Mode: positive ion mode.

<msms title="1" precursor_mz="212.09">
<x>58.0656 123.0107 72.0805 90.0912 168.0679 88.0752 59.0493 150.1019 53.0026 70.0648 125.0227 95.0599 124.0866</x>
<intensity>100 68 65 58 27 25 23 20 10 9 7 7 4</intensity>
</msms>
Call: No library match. No confident formula. Small ions: 95.0599 C5H7N2+, 90.0912 C4H12NO+, 88.0752 C4H10NO+, 72.0805 C4H10N+, 70.0648 C4H8N+, 59.0493 C3H7O+, 58.0656 C3H8N+. RT 9.0 min.

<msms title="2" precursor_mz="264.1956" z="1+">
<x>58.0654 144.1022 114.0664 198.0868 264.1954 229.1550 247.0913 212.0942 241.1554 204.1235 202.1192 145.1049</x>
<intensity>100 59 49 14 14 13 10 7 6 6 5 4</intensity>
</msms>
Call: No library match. No confident formula. Small ions: 144.1022 C7H14NO2+, 58.0654 C3H8N+. RT 9.3 min.

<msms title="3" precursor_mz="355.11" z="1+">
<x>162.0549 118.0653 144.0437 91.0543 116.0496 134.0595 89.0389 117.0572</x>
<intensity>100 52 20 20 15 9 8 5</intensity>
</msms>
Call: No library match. No confident formula. Small ions: 118.0653 C8H8N+, 116.0496 C8H6N+, 91.0543 C7H7+, 89.0389 C7H5+. Possible markers: 91.0543 (benzyl or tropylium). RT 9.3 min.

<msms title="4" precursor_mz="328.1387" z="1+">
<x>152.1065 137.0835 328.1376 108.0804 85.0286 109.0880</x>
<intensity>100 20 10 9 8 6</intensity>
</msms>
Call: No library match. No confident formula. Small ions: 152.1065 C9H14NO+, 108.0804 C7H10N+, 85.0286 C4H5O2+. RT 9.6 min.

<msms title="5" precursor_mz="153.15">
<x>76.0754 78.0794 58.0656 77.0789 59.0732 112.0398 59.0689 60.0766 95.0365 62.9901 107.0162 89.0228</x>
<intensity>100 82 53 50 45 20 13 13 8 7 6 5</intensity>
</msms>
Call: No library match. No confident formula. RT 9.7 min.

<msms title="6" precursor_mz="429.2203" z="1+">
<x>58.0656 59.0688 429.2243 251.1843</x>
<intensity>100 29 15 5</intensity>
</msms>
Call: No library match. No confident formula. Small ions: 58.0656 C3H8N+. RT 9.7 min.

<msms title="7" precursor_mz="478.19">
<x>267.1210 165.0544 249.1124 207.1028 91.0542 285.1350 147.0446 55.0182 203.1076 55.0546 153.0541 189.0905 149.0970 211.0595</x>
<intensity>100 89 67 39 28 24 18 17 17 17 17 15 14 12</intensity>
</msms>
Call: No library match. No confident formula. Small ions: 91.0542 C7H7+, 55.0546 C4H7+, 55.0182 C3H3O+. Possible markers: 91.0542 (benzyl or tropylium). RT 9.0 min.

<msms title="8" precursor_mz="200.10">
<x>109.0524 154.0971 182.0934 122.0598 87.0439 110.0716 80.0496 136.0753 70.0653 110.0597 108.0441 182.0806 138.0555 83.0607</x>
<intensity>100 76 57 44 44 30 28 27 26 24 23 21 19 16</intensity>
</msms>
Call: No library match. No confident formula. Small ions: 87.0439 C4H7O2+, 70.0653 C4H8N+. Possible markers: 70.0653 (proline immonium). RT 9.3 min.

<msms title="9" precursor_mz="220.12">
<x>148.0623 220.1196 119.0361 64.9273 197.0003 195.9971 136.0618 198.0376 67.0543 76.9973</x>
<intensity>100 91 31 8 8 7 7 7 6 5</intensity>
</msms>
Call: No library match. No confident formula. Small ions: 136.0618 C5H6N5+, 67.0543 C5H7+. RT 9.0 min.

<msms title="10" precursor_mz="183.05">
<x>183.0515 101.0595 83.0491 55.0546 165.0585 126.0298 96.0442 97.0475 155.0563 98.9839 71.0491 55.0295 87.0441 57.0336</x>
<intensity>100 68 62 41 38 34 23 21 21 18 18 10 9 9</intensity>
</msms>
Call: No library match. No confident formula. Small ions: 55.0295 C2H3N2+. RT 9.4 min.

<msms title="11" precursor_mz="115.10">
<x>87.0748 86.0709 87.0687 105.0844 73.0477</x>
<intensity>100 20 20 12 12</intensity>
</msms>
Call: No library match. No confident formula. RT 9.0 min.

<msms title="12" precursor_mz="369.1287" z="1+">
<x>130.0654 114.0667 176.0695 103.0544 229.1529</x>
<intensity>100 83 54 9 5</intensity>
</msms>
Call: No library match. No confident formula. Small ions: 130.0654 C9H8N+, 114.0667 C4H8N3O+, 103.0544 C8H7+. Possible markers: 130.0654 (indole methylene). RT 9.1 min.

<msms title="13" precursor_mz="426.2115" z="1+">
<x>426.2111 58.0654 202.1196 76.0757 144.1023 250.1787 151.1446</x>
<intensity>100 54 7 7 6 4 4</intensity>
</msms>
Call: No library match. No confident formula. Small ions: 144.1023 C7H14NO2+, 76.0757 C3H10NO+, 58.0654 C3H8N+. RT 9.7 min.

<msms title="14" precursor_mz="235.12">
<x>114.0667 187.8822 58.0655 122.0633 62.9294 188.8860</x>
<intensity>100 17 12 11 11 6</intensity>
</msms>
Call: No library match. No confident formula. Small ions: 114.0667 C4H8N3O+, 58.0655 C3H8N+. RT 9.4 min.

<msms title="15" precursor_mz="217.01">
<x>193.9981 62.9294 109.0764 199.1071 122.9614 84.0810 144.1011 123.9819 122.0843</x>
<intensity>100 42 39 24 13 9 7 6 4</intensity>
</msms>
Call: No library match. No confident formula. RT 9.3 min.

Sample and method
Source: Homo sapiens
Mass spectrometer: Q Exactive
Extract: chloroform/methanol/water (1:3:1)
Method: pHILIC, Q Exactive, positive mode MS/MS
Clinical group: resistant hypertension patients
Material: urine
Smoking: ExSmoker
Data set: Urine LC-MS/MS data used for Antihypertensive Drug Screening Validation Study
